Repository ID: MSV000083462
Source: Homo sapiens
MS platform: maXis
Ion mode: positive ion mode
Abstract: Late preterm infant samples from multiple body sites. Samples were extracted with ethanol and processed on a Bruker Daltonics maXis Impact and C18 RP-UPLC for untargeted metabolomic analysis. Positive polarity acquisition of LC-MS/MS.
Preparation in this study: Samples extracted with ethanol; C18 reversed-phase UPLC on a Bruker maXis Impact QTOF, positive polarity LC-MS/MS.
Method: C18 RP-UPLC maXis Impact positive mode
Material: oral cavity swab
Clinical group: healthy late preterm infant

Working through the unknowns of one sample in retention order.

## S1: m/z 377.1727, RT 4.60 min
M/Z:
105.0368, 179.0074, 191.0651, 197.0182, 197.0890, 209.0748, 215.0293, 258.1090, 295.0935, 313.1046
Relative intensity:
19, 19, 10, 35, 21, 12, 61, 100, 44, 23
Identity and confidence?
Best ion formula, uncertain: C19H30KO5+. Another ion of the same compound would help confirm this. Some main peaks are unassigned, so the spectrum may be mixed.

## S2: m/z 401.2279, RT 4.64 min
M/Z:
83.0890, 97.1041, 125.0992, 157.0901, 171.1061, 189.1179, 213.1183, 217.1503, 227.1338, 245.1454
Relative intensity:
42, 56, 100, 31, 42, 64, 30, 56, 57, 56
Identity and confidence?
No formula scored well. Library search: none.

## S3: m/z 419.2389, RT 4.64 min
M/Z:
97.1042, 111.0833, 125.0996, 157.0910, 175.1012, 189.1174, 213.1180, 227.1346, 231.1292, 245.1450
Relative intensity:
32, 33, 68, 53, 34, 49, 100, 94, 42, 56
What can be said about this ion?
No formula scored well. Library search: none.

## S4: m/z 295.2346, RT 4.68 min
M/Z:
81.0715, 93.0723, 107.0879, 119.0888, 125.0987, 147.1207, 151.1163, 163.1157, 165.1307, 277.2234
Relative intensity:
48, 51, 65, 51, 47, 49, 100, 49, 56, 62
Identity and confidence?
Mass differences fit H2O to 277.2234. Small ions: 81.0715 C6H9+. No formula scored well. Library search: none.

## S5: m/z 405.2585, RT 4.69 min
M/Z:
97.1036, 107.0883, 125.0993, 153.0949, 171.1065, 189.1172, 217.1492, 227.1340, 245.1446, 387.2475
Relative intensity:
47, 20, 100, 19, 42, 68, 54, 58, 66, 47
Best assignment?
Mass differences fit H2O to 387.2475. No formula scored well. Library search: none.

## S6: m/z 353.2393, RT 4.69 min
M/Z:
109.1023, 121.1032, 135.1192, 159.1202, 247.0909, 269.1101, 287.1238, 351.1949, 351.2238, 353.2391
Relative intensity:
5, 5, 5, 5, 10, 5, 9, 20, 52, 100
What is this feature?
Small ions: 135.1192 C10H15+, 121.1032 C9H13+, 109.1023 C8H13+. No formula scored well. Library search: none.

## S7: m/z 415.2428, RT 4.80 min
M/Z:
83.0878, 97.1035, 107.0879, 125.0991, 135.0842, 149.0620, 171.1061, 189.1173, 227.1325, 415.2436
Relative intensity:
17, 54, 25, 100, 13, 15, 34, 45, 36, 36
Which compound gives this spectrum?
Small ions: 107.0879 C8H11+, 97.1035 C7H13+, 83.0878 C6H11+. No formula scored well. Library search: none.

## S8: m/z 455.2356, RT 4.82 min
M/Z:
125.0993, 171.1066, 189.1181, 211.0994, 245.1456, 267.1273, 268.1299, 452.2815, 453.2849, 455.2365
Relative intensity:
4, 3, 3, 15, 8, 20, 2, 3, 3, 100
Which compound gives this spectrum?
No formula scored well. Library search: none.

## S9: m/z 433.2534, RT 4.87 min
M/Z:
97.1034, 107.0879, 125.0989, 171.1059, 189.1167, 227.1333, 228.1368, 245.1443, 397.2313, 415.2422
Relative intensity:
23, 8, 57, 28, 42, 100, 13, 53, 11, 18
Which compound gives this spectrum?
Mass differences fit H2O to 415.2422, 2 H2O to 397.2313. Small ions: 97.1034 C7H13+. No formula scored well. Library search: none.

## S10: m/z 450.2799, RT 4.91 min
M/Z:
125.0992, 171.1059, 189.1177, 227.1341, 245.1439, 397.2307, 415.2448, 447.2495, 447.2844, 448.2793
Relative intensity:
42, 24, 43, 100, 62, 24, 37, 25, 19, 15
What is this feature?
Mass differences fit H2O + NH3 to 415.2448. No formula scored well. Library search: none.

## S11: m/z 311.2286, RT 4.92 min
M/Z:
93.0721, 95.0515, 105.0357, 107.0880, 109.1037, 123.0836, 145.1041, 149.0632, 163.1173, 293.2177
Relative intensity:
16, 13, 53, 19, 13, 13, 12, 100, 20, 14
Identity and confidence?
Mass differences fit H2O to 293.2177. Small ions: 93.0721 C7H9+. No formula scored well. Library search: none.

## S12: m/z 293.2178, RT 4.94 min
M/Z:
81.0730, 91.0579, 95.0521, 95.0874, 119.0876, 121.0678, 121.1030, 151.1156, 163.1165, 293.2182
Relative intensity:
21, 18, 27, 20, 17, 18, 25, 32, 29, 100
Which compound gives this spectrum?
No formula scored well. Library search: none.

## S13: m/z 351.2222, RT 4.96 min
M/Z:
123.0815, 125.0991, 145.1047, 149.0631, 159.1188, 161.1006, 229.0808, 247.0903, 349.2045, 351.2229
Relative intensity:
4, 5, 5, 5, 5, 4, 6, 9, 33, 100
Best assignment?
Ranked ion formulas (unconfirmed): C18H31N4OS+, score 0.18. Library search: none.

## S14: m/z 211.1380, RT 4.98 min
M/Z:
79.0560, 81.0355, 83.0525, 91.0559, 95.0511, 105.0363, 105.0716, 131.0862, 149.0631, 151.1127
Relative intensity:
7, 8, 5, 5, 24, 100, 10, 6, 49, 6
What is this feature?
No formula scored well. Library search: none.

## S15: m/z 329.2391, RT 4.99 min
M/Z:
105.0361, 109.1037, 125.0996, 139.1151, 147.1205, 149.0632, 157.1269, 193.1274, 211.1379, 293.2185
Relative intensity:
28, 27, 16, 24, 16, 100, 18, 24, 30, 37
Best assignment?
Mass differences fit 2 H2O to 293.2185. No formula scored well. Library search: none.

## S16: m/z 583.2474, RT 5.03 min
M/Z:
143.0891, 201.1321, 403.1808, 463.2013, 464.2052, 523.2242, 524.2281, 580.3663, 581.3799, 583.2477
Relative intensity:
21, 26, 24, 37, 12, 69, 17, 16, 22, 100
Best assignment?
Mass differences fit C2H4O2 to 523.2242, C6H12O6 to 403.1808. No formula scored well. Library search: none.

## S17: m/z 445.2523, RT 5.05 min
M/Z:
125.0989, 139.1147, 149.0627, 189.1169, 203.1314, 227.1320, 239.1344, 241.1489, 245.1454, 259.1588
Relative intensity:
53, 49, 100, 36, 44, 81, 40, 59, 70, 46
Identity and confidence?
No formula scored well. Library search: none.

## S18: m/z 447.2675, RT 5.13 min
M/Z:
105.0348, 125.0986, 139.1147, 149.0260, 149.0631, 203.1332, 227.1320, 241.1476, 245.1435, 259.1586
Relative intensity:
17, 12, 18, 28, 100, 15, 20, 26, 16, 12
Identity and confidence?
Ranked ion formulas (unconfirmed): C25H39N2O3S+, score 0.12. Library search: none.

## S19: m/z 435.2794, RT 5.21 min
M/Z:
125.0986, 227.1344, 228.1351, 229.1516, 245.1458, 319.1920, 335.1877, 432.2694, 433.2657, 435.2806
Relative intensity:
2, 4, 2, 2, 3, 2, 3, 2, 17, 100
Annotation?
No formula scored well. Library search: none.

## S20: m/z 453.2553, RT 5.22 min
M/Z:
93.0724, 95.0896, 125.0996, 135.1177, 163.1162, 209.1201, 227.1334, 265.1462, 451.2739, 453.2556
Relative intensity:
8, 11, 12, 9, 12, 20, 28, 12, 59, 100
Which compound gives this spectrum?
No formula scored well. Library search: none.

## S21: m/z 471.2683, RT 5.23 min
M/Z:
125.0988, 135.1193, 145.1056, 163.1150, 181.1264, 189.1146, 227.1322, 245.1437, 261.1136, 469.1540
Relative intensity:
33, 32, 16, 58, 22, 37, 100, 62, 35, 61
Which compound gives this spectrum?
Small ions: 135.1193 C10H15+. No formula scored well. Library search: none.

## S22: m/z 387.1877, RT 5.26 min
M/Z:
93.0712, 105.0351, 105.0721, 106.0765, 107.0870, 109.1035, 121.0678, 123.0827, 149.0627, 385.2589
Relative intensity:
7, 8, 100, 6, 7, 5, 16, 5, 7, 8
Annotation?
Small ions: 123.0827 C8H11O+, 107.0870 C8H11+, 93.0712 C7H9+. No formula scored well. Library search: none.

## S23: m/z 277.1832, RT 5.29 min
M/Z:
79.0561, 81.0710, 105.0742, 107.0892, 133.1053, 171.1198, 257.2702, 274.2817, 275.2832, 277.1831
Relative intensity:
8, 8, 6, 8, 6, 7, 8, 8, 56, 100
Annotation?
Best ion formula, uncertain: C17H25O3+. A better scan would help confirm this.

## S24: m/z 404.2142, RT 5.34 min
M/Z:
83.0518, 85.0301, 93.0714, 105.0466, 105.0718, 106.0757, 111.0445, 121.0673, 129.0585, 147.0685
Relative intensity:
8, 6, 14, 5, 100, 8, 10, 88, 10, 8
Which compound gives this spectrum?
Small ions: 93.0714 C7H9+, 85.0301 C4H5O2+. No formula scored well. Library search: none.

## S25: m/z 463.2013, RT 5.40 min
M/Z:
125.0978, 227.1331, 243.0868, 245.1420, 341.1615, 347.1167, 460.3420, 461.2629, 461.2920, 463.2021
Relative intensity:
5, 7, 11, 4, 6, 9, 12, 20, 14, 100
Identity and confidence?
No formula scored well. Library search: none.

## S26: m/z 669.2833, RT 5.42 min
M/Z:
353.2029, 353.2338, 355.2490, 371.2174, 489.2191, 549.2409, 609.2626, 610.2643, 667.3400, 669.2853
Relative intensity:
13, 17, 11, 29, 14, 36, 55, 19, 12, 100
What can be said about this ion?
Mass differences fit C2H4O2 to 609.2626, C6H12O6 to 489.2191. No formula scored well. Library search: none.

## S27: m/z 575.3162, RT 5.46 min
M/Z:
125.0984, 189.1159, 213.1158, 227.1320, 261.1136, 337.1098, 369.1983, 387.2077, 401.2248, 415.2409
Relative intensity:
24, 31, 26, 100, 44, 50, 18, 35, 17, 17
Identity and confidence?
Small ions: 125.0984 C8H13O+. No formula scored well. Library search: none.

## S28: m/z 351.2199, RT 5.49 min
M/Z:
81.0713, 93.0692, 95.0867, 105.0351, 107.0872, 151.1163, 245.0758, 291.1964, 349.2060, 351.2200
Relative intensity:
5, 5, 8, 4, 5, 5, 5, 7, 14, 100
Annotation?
The ion is C20H31O5+. A better scan would help confirm this.

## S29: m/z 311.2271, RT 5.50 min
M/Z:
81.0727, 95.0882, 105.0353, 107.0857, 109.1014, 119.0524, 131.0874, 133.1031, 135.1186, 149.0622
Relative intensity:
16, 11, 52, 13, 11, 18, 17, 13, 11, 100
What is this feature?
Small ions: 135.1186 C10H15+. No formula scored well. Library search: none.

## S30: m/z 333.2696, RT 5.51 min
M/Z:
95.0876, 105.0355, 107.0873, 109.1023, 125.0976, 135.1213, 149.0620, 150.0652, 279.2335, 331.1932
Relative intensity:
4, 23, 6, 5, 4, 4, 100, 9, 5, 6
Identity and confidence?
Small ions: 109.1023 C8H13+, 107.0873 C8H11+. No formula scored well. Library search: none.
